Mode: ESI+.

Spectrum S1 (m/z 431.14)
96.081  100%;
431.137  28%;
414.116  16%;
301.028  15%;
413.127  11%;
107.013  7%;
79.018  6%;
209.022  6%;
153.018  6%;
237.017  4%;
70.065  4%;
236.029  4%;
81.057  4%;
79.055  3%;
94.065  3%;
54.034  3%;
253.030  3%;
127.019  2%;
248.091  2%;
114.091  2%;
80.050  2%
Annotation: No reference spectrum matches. Formula: undetermined. Fragments with one fitting formula: 96.081 C6H10N+, 79.018 C5H3O+. It comes off at 4.2 min.

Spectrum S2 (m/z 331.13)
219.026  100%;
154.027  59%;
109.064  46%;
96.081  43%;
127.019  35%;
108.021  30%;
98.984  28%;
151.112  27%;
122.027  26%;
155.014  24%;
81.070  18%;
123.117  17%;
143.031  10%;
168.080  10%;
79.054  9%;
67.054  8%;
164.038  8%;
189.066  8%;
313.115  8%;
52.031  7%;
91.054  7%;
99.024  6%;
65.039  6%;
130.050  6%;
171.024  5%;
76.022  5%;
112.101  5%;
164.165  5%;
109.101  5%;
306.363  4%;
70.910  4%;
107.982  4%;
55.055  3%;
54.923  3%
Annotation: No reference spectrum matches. Formula: undetermined. Fragments with one fitting formula: 151.112 C10H15O+, 130.050 C5H8NO3+, 123.117 C9H15+, 96.081 C6H10N+, 91.054 C7H7+, 81.070 C6H9+, 79.054 C6H7+, 67.054 C5H7+, 65.039 C5H5+. It comes off at 4.0 min.

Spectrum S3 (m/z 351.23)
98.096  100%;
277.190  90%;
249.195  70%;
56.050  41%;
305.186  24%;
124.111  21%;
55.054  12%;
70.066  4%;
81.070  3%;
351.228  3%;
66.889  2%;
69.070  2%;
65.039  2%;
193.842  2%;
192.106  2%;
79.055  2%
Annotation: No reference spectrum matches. Formula: undetermined. Fragments with one fitting formula: 98.096 C6H12N+, 56.050 C3H6N+, 55.054 C4H7+. It comes off at 3.7 min.

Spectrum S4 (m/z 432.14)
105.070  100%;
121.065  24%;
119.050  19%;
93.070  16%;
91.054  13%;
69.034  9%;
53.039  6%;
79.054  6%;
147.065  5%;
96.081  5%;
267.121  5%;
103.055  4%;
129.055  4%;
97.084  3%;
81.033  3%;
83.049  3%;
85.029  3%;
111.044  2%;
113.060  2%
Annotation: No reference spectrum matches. Formula: undetermined. Fragments with one fitting formula: 121.065 C8H9O+, 105.070 C8H9+, 93.070 C7H9+, 91.054 C7H7+, 79.054 C6H7+, 69.034 C4H5O+, 53.039 C4H5+. It comes off at 4.0 min.

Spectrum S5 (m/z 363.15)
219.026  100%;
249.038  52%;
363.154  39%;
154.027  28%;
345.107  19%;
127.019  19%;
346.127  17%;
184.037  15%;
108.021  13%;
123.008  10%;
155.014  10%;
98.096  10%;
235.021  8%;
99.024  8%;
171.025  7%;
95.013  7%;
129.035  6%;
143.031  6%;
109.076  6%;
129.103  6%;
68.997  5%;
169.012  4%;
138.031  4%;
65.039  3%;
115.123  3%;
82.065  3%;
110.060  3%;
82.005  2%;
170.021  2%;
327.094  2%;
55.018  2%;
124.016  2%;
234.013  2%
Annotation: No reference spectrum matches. Formula: undetermined. Fragments with one fitting formula: 109.076 C6H9N2+, 98.096 C6H12N+, 95.013 C5H3O2+. It comes off at 4.4 min.

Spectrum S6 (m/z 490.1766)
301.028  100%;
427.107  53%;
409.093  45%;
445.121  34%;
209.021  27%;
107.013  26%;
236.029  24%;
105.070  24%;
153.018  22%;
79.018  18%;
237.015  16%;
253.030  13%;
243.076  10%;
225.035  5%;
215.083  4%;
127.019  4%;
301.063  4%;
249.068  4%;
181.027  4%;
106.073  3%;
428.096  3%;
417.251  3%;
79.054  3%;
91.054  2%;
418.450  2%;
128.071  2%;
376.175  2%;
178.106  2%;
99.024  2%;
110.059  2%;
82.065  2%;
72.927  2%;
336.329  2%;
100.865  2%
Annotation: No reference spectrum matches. Formula: undetermined. Fragments with one fitting formula: 105.070 C8H9+, 79.018 C5H3O+. It comes off at 3.8 min.

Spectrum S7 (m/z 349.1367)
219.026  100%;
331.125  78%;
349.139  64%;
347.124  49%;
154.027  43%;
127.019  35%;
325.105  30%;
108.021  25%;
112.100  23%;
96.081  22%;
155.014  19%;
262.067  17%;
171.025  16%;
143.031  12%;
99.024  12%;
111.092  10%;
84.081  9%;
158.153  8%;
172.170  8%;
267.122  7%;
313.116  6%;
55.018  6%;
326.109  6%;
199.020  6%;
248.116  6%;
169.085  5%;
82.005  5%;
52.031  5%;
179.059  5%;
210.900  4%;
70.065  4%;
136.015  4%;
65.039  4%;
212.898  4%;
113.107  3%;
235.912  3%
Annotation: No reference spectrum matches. Formula: undetermined. Fragments with one fitting formula: 111.092 C6H11N2+, 96.081 C6H10N+, 84.081 C5H10N+, 55.018 C3H3O+. It comes off at 4.1 min.

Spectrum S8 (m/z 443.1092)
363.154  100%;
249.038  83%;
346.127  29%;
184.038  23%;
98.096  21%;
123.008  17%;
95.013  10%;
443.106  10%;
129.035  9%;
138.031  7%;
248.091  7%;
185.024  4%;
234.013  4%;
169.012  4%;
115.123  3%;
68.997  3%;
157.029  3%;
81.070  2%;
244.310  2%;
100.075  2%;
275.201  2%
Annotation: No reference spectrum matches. Formula: undetermined. Fragments with one fitting formula: 98.096 C6H12N+, 95.013 C5H3O2+. It comes off at 4.4 min.

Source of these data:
Organism or sample type: Homo sapiens
Mass spectrometer: Q Exactive
This injection: material: urine; method: pHILIC, Q Exactive, positive mode MS/MS; extract: chloroform/methanol/water (1:3:1); clinical group: resistant hypertension patients; smoking: NonSmoker
Project: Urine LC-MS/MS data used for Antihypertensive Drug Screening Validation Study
